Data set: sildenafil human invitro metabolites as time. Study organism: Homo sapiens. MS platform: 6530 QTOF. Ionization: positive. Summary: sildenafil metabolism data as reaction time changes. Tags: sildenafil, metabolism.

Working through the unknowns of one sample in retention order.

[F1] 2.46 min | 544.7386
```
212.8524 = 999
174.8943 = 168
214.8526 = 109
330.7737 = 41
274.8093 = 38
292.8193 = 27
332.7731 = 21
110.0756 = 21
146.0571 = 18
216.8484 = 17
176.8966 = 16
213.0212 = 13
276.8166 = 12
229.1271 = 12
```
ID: Reads as inorganic or metal-containing ion.

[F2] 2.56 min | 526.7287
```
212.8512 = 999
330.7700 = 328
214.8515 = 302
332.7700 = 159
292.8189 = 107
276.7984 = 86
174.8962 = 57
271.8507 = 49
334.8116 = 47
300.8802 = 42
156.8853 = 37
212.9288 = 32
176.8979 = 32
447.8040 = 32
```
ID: Reads as inorganic or metal-containing ion.

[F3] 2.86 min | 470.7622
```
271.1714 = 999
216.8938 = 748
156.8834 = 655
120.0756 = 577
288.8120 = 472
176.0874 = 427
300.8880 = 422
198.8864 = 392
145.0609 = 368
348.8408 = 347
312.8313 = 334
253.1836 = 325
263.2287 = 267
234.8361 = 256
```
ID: Reads as inorganic or metal-containing ion.

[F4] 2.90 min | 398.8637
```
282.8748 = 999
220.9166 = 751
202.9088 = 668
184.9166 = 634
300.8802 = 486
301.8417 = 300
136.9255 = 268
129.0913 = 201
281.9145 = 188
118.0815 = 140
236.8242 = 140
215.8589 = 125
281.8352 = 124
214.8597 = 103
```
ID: Reads as inorganic or metal-containing ion.

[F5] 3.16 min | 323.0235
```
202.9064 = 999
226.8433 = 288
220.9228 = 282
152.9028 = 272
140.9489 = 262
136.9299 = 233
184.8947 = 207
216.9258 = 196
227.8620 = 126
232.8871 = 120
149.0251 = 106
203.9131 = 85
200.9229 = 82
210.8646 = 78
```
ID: Reads as inorganic or metal-containing ion.

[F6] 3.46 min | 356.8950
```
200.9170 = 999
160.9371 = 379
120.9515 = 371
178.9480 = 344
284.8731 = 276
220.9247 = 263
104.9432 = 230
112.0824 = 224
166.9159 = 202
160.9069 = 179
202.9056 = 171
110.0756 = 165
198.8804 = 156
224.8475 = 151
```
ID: Reads as inorganic or metal-containing ion.

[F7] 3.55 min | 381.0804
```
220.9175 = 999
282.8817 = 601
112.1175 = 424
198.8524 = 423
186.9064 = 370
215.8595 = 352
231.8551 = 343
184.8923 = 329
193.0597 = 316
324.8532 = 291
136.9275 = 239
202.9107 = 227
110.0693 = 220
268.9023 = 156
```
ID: Reads as inorganic or metal-containing ion.

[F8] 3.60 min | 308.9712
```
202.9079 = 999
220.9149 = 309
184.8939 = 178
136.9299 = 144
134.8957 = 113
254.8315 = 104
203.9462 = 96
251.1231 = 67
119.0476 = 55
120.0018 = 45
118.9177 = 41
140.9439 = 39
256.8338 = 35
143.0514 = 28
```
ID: Reads as inorganic or metal-containing ion.

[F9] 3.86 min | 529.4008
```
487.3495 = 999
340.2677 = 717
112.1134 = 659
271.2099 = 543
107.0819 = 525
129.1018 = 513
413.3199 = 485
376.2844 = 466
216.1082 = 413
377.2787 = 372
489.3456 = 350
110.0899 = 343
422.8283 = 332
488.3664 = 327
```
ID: Ion formula C32H53N2O4+; adduct and structure open.

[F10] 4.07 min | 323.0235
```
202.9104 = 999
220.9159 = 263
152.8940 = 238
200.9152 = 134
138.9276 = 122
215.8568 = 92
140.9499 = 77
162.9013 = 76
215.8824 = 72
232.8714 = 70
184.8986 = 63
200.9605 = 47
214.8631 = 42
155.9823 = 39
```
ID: Reads as inorganic or metal-containing ion.

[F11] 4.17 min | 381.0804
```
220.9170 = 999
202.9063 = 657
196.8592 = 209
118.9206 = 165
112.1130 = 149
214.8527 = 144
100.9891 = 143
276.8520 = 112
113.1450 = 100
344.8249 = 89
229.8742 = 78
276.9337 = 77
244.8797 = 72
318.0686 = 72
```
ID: Reads as inorganic or metal-containing ion.

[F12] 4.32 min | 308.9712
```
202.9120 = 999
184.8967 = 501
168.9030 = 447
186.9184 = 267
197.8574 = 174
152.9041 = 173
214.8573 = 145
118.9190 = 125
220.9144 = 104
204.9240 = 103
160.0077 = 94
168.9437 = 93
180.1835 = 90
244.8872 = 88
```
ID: Reads as inorganic or metal-containing ion.

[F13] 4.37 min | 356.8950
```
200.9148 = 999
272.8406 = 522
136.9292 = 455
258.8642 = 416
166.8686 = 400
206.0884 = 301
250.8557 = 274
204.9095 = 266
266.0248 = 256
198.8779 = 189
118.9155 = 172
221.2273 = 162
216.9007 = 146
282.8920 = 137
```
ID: Reads as inorganic or metal-containing ion.

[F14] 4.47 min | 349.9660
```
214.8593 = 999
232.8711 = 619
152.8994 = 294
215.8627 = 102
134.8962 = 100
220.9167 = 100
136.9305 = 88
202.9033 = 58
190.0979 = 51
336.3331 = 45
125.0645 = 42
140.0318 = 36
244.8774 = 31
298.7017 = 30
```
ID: Reads as inorganic or metal-containing ion.

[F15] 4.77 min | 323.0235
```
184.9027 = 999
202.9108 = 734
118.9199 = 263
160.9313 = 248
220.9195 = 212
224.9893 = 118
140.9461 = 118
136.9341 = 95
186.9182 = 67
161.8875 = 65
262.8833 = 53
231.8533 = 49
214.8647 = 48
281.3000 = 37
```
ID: Reads as inorganic or metal-containing ion.

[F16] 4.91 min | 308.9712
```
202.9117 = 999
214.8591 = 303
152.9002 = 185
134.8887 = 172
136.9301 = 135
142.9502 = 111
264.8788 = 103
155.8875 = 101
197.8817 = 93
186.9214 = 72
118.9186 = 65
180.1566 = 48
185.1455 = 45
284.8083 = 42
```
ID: Reads as inorganic or metal-containing ion.

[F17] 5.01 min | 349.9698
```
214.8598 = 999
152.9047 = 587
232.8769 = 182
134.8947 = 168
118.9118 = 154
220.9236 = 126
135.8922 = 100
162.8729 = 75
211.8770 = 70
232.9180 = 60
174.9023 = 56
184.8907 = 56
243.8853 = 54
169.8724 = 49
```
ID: Reads as inorganic or metal-containing ion.

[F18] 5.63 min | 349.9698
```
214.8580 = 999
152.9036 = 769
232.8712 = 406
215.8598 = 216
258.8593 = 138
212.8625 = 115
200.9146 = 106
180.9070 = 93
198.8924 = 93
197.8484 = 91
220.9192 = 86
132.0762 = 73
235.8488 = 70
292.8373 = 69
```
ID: Reads as inorganic or metal-containing ion.

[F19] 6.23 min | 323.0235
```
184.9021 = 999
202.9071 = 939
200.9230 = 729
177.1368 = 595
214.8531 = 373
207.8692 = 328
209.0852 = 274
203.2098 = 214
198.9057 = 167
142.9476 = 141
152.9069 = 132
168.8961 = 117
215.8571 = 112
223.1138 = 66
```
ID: Reads as inorganic or metal-containing ion.

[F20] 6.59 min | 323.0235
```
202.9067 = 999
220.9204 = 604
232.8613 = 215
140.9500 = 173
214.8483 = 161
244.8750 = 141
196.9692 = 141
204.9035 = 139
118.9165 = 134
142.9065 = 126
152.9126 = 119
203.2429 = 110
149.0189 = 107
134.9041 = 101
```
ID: Reads as inorganic or metal-containing ion.

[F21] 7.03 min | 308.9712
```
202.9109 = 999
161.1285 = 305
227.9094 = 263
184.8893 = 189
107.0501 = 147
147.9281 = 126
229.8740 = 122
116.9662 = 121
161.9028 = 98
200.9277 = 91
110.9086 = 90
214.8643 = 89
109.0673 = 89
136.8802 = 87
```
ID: Reads as inorganic or metal-containing ion.

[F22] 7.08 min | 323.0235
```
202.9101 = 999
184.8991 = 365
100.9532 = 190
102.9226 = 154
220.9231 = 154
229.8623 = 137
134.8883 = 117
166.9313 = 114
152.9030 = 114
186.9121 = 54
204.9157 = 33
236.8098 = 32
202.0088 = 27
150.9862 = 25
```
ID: Reads as inorganic or metal-containing ion.

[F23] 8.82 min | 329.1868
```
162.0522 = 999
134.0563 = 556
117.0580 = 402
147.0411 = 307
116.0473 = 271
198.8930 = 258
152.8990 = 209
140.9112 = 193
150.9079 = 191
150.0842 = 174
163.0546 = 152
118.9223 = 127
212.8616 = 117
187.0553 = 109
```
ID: Ion formula C19H25N2O3+; adduct and structure open. Much of the strong signal is not assigned to this ion.

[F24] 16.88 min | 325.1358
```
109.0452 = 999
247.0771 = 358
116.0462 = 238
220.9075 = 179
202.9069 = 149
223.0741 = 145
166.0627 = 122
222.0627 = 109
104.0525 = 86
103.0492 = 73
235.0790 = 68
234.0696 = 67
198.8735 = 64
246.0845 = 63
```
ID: Likely formula C19H17FN2O2 ([M+H]+, ion C19H18FN2O2+).

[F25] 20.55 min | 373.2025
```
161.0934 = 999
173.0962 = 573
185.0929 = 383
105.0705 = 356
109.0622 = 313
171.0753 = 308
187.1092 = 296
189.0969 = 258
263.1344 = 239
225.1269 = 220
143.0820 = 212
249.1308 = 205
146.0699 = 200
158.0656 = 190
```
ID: Likely formula C22H28O5 ([M+H]+, ion C22H29O5+). Much of the strong signal is not assigned to this ion.

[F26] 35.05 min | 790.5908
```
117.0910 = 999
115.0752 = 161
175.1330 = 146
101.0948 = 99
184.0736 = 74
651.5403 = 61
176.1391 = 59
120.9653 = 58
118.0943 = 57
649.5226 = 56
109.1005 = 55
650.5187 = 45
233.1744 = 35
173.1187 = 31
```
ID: Likely formula C39H80O14 ([M+NH4]+, ion C39H84NO14+).
Peak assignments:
109.1005 C8H13+
115.0752 C6H11O2+
117.0910 C6H13O2+
175.1330 C9H19O3+
651.5403 C36H75O9+ (loss of C3H9NO5)
Chance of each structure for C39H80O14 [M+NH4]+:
CC(O)COC(C)COC(C)COC(C)COC(C)COC(C)COC(C)COC(C)COC(C)COC(C)COC(C)COC(C)COC(C)CO (0.48)
none of these (0.52)

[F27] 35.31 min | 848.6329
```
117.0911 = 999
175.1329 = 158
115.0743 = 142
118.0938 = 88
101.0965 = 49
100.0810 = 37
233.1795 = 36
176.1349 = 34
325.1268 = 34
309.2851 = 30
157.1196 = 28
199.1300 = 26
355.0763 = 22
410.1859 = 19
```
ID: [M+NH4]+ of C42H86O15, probably CC(O)COC(C)COC(C)COC(C)COC(C)COC(C)COC(C)COC(C)COC(C)COC(C)COC(C)COC(C)COC(C)COC(C)CO. Class: Organooxygen compounds.
Peak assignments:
101.0965 C6H13O+
117.0911 C6H13O2+
175.1329 C9H19O3+
Chance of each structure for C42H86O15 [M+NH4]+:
CC(O)COC(C)COC(C)COC(C)COC(C)COC(C)COC(C)COC(C)COC(C)COC(C)COC(C)COC(C)COC(C)COC(C)CO (0.75)
none of these (0.25)

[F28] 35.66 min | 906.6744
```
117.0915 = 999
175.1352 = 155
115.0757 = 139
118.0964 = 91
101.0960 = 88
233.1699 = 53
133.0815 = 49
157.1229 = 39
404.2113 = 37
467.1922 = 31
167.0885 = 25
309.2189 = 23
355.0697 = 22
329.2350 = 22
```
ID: [M+NH4]+ of C45H92O16, probably CC(O)COC(C)COC(C)COC(C)COC(C)COC(C)COC(C)COC(C)COC(C)COC(C)COC(C)COC(C)COC(C)COC(C)COC(C)CO. Class: Organooxygen compounds.
Peak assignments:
101.0960 C6H13O+
115.0757 C6H11O2+
117.0915 C6H13O2+
175.1352 C12H17N+•
Chance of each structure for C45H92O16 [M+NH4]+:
CC(O)COC(C)COC(C)COC(C)COC(C)COC(C)COC(C)COC(C)COC(C)COC(C)COC(C)COC(C)COC(C)COC(C)COC(C)CO (0.71)
none of these (0.29)

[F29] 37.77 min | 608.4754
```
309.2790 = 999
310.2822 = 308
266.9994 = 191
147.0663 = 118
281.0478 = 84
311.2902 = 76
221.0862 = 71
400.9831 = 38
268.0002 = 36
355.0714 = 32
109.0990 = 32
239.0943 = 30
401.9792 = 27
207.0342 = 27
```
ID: Likely formula C32H62O9 ([M+NH4]+, ion C32H66NO9+). Class: Fatty Acyls. This scan alone may not settle the call.
Peak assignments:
309.2790 C20H37O2+
Chance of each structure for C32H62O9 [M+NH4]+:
CCCCCCCCC=CCCCCCCCC(=O)OCCOCCOCCOCCOCCOCCOCCO (in silico) (0.15)
none of these (0.85)

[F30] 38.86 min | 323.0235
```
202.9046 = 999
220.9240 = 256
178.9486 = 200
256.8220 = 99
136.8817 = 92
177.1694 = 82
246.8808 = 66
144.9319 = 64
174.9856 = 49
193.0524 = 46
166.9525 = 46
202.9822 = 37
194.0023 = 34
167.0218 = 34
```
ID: Reads as inorganic or metal-containing ion.
